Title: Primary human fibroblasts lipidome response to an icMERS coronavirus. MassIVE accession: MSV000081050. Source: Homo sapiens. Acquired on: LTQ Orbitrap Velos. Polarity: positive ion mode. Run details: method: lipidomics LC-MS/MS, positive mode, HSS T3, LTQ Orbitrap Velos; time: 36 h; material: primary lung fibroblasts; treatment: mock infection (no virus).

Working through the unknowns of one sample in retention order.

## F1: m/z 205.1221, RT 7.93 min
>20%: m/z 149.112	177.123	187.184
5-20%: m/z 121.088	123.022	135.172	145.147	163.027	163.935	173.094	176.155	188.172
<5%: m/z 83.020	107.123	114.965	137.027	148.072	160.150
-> Composition C13H17O2+; not identified further. A better scan would help confirm this. Much of the strong signal is not assigned to this ion.

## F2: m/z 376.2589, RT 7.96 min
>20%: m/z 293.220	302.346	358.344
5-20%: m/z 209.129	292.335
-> Tentative composition C21H34N3O3+. Another ion of the same compound would help confirm this.

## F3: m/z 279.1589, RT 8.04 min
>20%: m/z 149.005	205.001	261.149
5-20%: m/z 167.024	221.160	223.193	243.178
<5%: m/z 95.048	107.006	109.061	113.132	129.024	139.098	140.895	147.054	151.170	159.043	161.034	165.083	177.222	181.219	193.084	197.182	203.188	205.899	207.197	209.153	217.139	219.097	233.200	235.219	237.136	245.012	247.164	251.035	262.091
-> Tentative composition C16H23O4+. Much of the strong signal is not assigned to this ion.

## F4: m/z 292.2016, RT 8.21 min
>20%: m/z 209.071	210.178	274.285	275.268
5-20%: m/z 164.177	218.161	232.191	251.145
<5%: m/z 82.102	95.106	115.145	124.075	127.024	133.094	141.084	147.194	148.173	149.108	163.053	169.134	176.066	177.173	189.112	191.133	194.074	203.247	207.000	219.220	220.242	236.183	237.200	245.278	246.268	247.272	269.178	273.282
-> Composition C16H26N3O2+; not identified further. A better scan would help confirm this. Much of the strong signal is not assigned to this ion.

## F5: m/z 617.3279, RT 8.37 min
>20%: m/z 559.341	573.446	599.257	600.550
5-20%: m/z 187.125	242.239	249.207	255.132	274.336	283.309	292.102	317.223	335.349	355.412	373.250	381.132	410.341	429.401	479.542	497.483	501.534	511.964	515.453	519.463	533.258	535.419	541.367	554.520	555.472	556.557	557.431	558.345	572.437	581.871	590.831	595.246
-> Tentative composition C32H50NaO10+. Another ion of the same compound would help confirm this. Much of the strong signal is not assigned to this ion.

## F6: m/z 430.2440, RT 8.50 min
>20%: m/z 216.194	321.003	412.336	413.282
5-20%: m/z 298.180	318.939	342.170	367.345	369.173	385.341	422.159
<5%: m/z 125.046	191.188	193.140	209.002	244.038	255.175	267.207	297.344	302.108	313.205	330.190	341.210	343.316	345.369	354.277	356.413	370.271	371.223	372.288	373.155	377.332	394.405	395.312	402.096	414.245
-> Tentative composition C21H36NO8+. A better scan would help confirm this. Much of the strong signal is not assigned to this ion.

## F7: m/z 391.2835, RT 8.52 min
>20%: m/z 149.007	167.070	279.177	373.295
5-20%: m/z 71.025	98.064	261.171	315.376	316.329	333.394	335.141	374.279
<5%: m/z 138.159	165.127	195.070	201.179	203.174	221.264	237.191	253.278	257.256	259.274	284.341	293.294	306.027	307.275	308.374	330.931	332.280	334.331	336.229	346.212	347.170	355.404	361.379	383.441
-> Tentative composition C24H39O4+. A better scan would help confirm this. Much of the strong signal is not assigned to this ion.

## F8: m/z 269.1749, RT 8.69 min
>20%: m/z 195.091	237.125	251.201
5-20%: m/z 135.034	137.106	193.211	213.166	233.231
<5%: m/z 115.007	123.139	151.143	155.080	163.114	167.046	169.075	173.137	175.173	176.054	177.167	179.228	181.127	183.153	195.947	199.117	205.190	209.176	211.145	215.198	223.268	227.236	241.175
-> Composition C15H25O4+; not identified further. A better scan would help confirm this. Much of the strong signal is not assigned to this ion.
